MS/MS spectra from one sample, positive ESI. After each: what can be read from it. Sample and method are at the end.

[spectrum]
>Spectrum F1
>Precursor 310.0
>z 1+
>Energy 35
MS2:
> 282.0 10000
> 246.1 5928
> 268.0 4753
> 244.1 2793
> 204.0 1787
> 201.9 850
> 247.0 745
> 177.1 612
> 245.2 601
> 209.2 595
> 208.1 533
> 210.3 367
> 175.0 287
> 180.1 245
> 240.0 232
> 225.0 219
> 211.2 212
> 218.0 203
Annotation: Reads as inorganic or metal-containing ion. This scan alone may not settle the call. RT = 4.1 min

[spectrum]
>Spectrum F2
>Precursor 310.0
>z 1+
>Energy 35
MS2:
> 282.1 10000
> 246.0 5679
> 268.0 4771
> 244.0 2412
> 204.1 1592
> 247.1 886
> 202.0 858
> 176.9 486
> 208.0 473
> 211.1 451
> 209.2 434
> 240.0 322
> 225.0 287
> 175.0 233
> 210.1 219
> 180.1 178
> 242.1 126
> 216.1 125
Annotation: Reads as inorganic or metal-containing ion. This scan alone may not settle the call. RT = 4.1 min

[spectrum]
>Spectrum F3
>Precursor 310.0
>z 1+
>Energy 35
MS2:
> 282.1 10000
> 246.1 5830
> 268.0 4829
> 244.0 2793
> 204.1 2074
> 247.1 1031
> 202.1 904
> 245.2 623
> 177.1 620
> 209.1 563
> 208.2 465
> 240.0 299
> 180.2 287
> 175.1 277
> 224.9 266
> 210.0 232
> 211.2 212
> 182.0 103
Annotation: Reads as inorganic or metal-containing ion. This scan alone may not settle the call. RT = 4.2 min

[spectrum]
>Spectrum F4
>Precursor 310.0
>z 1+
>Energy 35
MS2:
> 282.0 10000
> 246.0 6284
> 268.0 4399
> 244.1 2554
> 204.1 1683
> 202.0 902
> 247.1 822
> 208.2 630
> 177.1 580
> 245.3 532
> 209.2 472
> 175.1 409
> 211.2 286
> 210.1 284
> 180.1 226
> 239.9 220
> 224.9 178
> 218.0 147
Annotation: Reads as inorganic or metal-containing ion. This scan alone may not settle the call. RT = 4.2 min

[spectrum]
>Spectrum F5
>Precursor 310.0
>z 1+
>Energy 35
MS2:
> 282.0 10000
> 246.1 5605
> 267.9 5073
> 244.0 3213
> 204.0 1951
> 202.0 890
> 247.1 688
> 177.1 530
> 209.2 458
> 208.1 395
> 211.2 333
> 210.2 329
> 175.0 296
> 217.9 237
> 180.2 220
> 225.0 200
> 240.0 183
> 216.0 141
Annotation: Reads as inorganic or metal-containing ion. This scan alone may not settle the call. RT = 4.2 min

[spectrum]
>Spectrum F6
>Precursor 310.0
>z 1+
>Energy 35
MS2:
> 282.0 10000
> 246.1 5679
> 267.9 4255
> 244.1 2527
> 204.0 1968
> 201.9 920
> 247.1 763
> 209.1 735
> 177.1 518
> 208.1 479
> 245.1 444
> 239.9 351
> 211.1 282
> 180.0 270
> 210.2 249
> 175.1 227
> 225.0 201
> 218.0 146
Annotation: Reads as inorganic or metal-containing ion. This scan alone may not settle the call. RT = 4.2 min

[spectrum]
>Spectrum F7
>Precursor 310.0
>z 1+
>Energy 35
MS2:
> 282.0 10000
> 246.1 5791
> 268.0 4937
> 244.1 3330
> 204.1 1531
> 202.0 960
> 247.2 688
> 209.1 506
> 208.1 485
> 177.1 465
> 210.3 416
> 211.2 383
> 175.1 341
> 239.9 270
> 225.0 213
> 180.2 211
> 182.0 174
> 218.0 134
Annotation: Reads as inorganic or metal-containing ion. This scan alone may not settle the call. RT = 4.3 min

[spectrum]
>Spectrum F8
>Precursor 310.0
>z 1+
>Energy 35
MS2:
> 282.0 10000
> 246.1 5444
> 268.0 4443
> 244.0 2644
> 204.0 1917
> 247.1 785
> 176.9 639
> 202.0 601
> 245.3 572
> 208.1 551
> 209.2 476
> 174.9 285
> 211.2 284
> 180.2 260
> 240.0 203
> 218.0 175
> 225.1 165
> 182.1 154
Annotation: Reads as inorganic or metal-containing ion. This scan alone may not settle the call. RT = 4.3 min

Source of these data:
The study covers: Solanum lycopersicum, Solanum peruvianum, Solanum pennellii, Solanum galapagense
Mass spectrometer: LTQ-FT (Thermo Fisher Scientific)
Sample: organism: Solanum lycopersicum; tissue: fruit; cultivar: Micro-Tom
Dataset: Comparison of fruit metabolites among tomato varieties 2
